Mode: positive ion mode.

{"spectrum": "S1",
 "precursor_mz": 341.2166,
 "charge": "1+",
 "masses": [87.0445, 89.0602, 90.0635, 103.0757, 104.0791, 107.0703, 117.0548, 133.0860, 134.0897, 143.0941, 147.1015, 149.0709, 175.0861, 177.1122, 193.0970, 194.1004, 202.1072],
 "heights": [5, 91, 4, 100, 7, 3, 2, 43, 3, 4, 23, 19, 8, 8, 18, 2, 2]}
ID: [M+H]+ of C15H32O8; a weak lead is COCCOCCOCCOCCOCCOCCOCCO or something close to it. Class: Organooxygen compounds. RT 2.2 min.
Chance of each structure for C15H32O8 [M+H]+: COCCOCCOCCOCCOCCOCCOCCO 0.40 | other 0.60
Fragment ions: 177.1122 C8H17O4+ (loss of C7H16O4) | 147.1015 C7H15O3+ (loss of C8H18O5) | 103.0757 C5H11O2+ | 89.0602 C4H9O2+ | 87.0445 C4H7O2+

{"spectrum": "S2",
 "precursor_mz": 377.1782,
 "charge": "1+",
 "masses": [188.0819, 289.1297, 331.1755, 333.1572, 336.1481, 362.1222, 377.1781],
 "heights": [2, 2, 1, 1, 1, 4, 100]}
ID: Composition C15H30NaO9+; not identified further. This ion alone may not settle the call. RT 2.2 min.

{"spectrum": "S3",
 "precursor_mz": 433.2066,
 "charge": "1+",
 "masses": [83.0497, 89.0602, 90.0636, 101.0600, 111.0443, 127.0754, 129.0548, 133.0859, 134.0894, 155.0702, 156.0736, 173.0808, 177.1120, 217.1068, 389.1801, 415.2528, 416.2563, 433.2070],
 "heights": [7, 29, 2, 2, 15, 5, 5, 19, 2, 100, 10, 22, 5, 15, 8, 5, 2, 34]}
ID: [M+H]+ of C20H32O10; a weak lead is 1,4,7,14,17,20-hexaoxacyclohexacosane-8,13,21,26-tetrone, O=C1CCCCC(=O)OCCOCCOC(=O)CCCCC(=O)OCCOCCO1 or something close to it. RT 2.2 min.
Chance of each structure for C20H32O10 [M+H]+: 1,4,7,14,17,20-hexaoxacyclohexacosane-8,13,21,26-tetrone, O=C1CCCCC(=O)OCCOCCOC(=O)CCCCC(=O)OCCOCCO1 0.33 | other 0.67
Fragment ions: 433.2070 C20H33O10+ (precursor) | 389.1801 C18H29O9+ (loss of C2H4O) | 217.1068 C10H17O5+ | 177.1120 C8H17O4+ | 173.0808 C8H13O4+ | 129.0548 C6H9O3+ | 127.0754 C7H11O2+ | 111.0443 C6H7O2+ | 89.0602 C4H9O2+ | 83.0497 C5H7O+

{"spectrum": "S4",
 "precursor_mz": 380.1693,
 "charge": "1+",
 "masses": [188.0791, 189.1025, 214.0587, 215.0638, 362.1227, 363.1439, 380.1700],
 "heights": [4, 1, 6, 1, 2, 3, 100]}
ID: Ion C18H23N5NaO3+, likely [M+Na]+ of C18H23N5O3; structure open. This ion alone may not settle the call. RT 2.2 min.
Fragment ions: 380.1700 C18H23N5NaO3+ (precursor) | 363.1439 C18H20N4NaO3+ (loss of NH3) | 214.0587 C9H9N3NaO2+ (loss of C9H14N2O) | 189.1025 C11H13N2O+ (loss of C7H10N3NaO2)

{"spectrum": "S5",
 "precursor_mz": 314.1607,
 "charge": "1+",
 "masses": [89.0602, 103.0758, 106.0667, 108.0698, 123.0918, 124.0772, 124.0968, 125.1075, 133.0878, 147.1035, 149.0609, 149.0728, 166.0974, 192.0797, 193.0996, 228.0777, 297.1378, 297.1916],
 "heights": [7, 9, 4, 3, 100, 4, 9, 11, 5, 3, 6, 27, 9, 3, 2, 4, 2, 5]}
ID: Ion formula probably C16H20N5O2+. RT 2.3 min.
Fragment ions: 166.0974 C8H12N3O+ (loss of C8H8N2O) | 149.0609 C9H9O2+ (loss of C7H11N5) | 125.1075 C7H13N2+ (loss of C9H7N3O2) | 123.0918 C7H11N2+ (loss of C9H9N3O2) | 106.0667 C7H8N+ | 103.0758 C5H11O2+

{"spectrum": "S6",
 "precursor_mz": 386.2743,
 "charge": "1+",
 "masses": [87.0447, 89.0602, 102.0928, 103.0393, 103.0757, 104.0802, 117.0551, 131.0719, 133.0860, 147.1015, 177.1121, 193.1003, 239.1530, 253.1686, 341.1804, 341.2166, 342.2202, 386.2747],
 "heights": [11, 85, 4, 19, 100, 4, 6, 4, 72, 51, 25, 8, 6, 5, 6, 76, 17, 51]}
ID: Ion formula probably C17H40NO8+. RT 2.3 min.
Fragment ions: 386.2747 C17H40NO8+ (precursor) | 341.2166 C15H33O8+ (loss of C2H7N) | 177.1121 C8H17O4+ | 147.1015 C7H15O3+ | 131.0719 C6H11O3+ | 117.0551 C5H9O3+ | 103.0757 C5H11O2+ | 103.0393 C4H7O3+ | 89.0602 C4H9O2+ | 87.0447 C4H7O2+

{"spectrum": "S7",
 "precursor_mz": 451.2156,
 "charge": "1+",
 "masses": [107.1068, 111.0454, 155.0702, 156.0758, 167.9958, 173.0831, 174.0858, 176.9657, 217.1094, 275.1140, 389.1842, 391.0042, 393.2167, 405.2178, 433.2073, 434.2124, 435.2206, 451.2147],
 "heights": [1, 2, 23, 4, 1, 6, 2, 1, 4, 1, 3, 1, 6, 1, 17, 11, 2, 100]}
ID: Ion formula probably C20H35O11+. This ion alone may not settle the call. RT 2.3 min.
Fragment ions: 451.2147 C20H35O11+ (precursor) | 433.2073 C20H33O10+ (loss of H2O) | 389.1842 C18H29O9+ (loss of C2H6O2) | 275.1140 C12H19O7+ (loss of C8H16O4) | 217.1094 C10H17O5+ | 111.0454 C6H7O2+

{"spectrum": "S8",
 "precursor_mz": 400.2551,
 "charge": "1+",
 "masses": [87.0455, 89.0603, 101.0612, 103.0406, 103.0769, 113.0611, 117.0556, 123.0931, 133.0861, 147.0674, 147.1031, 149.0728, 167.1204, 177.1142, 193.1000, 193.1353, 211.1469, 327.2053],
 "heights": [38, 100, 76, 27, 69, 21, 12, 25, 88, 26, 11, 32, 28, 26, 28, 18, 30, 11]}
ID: Ion formula probably C17H38NO9+. A better scan would help confirm this. RT 2.3 min.
Fragment ions: 211.1469 C16H19+ (loss of CH19NO9) | 193.1000 C15H13+ | 147.1031 C7H15O3+ | 117.0556 C5H9O3+ | 113.0611 C6H9O2+ | 103.0769 C5H11O2+ | 103.0406 C4H7O3+ | 101.0612 C5H9O2+ | 89.0603 C4H9O2+ | 87.0455 C4H7O2+

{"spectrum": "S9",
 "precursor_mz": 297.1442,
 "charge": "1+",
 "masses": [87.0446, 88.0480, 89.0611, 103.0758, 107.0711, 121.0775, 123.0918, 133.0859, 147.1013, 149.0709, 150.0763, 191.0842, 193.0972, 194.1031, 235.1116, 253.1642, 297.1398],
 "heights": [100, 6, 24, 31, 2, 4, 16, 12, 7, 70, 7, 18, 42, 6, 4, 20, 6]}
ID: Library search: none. Ranked ion formulas (unconfirmed): C14H21N2O5+ (79% of fragment height). Fragments with one fitting formula: 123.0918 C7H11N2+, 89.0611 C4H9O2+, 87.0446 C4H7O2+. RT 2.3 min.

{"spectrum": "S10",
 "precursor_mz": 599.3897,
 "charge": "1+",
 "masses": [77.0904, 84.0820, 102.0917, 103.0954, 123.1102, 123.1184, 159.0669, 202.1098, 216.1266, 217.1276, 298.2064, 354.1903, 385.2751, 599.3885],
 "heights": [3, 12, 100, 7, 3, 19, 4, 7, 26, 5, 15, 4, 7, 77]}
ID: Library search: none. No formula scored well. Fragments with one fitting formula: 123.1184 C9H15+, 84.0820 C5H10N+. RT 2.3 min.

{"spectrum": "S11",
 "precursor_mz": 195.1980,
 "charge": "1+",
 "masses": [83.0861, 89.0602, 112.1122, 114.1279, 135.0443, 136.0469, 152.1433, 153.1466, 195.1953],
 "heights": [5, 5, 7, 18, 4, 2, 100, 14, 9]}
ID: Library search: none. No formula scored well. RT 2.3 min.

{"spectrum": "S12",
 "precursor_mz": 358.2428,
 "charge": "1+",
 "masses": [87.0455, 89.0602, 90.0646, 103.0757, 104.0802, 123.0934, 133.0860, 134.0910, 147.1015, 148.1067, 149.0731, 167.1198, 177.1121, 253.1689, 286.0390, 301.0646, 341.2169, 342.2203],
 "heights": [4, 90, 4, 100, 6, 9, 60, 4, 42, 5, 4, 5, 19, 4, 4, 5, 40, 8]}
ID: Likely COCCOCCOCCOCCOCCOCCOCCO (C15H32O8, [M+NH4]+). Class: Organooxygen compounds. RT 2.4 min.
Chance of each structure for C15H32O8 [M+NH4]+: COCCOCCOCCOCCOCCOCCOCCO 0.76 | other 0.24
Fragment ions: 341.2169 C15H33O8+ (loss of NH3) | 177.1121 C8H17O4+ (loss of C7H19NO4) | 147.1015 C7H15O3+ from *CCOCCOCCOC | 103.0757 C5H11O2+ from *CCOCCOC | 89.0602 C4H9O2+ | 87.0455 C4H7O2+

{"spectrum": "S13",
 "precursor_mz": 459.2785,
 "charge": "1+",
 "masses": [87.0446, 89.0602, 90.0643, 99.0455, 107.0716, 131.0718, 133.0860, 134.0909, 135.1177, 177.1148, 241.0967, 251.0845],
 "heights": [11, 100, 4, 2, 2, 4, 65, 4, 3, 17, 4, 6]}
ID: Likely decaethylene glycol, OCCOCCOCCOCCOCCOCCOCCOCCOCCOCCO (C20H42O11, [M+H]+). Class: Organooxygen compounds. RT 2.4 min.
Chance of each structure for C20H42O11 [M+H]+: decaethylene glycol, OCCOCCOCCOCCOCCOCCOCCOCCOCCOCCO 0.90 | other 0.10
Fragment ions: 89.0602 C4H9O2+ from *CCOCCO | 87.0446 C4H7O2+

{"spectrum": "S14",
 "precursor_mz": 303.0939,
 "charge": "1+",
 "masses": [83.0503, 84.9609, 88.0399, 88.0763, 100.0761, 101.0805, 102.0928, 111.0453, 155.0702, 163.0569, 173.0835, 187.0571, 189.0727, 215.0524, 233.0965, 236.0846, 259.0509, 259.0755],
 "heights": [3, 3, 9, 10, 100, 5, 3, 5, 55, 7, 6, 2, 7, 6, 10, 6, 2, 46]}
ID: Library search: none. No formula scored well. Fragments with one fitting formula: 88.0763 C4H10NO+, 88.0399 C3H6NO2+. RT 2.4 min.

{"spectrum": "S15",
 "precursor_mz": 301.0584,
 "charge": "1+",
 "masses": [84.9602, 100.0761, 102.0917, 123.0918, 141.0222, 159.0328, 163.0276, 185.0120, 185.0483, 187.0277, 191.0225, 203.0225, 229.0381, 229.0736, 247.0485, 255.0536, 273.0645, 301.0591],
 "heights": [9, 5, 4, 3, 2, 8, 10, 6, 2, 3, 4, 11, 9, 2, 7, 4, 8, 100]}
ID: Likely metal adduct ion. RT 2.4 min.

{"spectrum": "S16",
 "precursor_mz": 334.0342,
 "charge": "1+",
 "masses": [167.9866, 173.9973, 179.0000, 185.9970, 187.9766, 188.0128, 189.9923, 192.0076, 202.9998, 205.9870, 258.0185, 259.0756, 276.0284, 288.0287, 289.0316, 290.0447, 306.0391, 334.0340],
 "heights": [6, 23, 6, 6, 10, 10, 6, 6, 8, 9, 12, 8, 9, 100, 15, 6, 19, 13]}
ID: Likely iron adduct ion: FeC11H18O8+. RT 2.4 min.

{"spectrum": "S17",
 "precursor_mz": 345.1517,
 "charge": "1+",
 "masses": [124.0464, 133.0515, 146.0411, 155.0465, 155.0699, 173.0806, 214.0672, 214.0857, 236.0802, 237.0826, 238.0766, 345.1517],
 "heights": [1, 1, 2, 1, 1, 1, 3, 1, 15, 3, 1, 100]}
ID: Ion formula probably C14H26NaO8+. A better scan would help confirm this. RT 2.4 min.

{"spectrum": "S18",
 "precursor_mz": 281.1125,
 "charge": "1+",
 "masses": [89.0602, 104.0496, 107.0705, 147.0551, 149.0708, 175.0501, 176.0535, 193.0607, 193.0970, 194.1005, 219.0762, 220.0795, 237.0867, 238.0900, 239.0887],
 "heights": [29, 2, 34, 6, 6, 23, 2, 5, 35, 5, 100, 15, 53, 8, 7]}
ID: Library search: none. Ranked ion formulas (unconfirmed): C13H17N2O5+ (75% of fragment height). Fragments with one fitting formula: 107.0705 C4H11O3+, 89.0602 C4H9O2+. RT 2.4 min.

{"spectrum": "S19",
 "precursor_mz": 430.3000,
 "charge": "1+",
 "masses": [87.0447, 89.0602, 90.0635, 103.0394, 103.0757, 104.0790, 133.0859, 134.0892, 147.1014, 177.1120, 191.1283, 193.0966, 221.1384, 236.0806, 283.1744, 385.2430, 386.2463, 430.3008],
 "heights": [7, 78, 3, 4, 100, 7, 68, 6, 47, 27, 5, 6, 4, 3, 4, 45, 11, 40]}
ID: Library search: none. No formula scored well. Losses from the precursor: C2H7N to 385.2430. Fragments with one fitting formula: 89.0602 C4H9O2+, 87.0447 C4H7O2+. RT 2.4 min.

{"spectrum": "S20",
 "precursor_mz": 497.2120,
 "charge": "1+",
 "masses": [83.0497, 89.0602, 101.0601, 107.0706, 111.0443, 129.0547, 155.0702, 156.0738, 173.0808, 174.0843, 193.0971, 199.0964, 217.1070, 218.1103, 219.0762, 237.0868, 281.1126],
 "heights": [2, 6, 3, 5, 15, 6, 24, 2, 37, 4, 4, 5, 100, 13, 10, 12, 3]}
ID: Likely magnesium adduct ion: MgC17H37N4O9S+. A better scan would help confirm this. RT 2.4 min.

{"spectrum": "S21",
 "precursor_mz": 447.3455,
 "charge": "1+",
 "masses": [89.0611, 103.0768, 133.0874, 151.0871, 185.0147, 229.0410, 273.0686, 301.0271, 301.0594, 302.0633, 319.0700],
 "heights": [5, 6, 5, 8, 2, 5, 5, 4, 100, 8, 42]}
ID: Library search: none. No formula scored well. Fragments with one fitting formula: 103.0768 C5H11O2+, 89.0611 C4H9O2+. RT 2.4 min.

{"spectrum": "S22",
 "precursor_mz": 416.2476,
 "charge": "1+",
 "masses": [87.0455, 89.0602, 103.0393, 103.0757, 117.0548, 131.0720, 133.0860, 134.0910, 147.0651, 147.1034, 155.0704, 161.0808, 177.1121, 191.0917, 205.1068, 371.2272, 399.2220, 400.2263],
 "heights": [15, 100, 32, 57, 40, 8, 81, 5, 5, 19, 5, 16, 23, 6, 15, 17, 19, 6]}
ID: [M+NH4]+ of C17H34O10; a weak lead is COC(=O)COCCOCCOCCOCCOCCOCCOCCO or something close to it. RT 2.5 min.
Fragment ions: 399.2220 C17H35O10+ (loss of NH3) | 371.2272 C16H35O9+ (loss of CH3NO) | 205.1068 C9H17O5+ | 191.0917 C8H15O5+ | 177.1121 C8H17O4+ | 161.0808 C7H13O4+ | 147.0651 C6H11O4+ | 131.0720 C6H11O3+ | 117.0548 C5H9O3+ | 103.0757 C5H11O2+ | 103.0393 C4H7O3+ | 89.0602 C4H9O2+ | 87.0455 C4H7O2+

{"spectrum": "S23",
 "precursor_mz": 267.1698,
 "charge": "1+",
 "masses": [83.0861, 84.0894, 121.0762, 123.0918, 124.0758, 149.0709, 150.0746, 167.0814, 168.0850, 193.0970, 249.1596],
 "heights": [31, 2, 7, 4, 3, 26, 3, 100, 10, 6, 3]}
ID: Ion formula probably C14H23N2O3+. RT 2.5 min.
Fragment ions: 193.0970 C10H13N2O2+ (loss of C4H10O) | 167.0814 C8H11N2O2+ (loss of C6H12O) | 149.0709 C8H9N2O+ (loss of C6H14O2) | 123.0918 C7H11N2+ (loss of C7H12O3) | 121.0762 C7H9N2+ (loss of C7H14O3) | 83.0861 C6H11+ (loss of C8H12N2O3)

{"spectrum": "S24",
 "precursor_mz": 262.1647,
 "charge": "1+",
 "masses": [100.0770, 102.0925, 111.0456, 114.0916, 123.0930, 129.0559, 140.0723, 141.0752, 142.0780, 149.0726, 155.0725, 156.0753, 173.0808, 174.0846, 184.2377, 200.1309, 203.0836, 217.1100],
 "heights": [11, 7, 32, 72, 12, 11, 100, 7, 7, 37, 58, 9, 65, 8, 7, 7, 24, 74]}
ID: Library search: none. No formula scored well. Fragments with one fitting formula: 123.0930 C7H11N2+, 102.0925 C5H12NO+, 100.0770 C5H10NO+. RT 2.5 min.

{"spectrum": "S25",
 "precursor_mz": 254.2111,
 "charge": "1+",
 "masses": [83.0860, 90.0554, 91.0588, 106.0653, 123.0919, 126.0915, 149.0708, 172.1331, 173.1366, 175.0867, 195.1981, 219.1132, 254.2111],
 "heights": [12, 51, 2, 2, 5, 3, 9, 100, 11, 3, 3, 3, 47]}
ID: Composition C15H28NO2+; not identified further. A better scan would help confirm this. RT 2.5 min.
Fragment ions: 254.2111 C15H28NO2+ (precursor) | 172.1331 C9H18NO2+ (loss of C6H10) | 90.0554 C3H8NO2+ (loss of C12H20) | 83.0860 C6H11+ (loss of C9H17NO2)

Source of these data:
Organism: Homo sapiens
Acquired on: Q Exactive
Preparation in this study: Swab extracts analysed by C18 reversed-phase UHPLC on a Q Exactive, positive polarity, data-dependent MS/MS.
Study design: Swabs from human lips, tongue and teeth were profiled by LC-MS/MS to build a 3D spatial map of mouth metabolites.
Material: mouth swab
Method: C18 RP-UHPLC, Q Exactive, positive mode
Project: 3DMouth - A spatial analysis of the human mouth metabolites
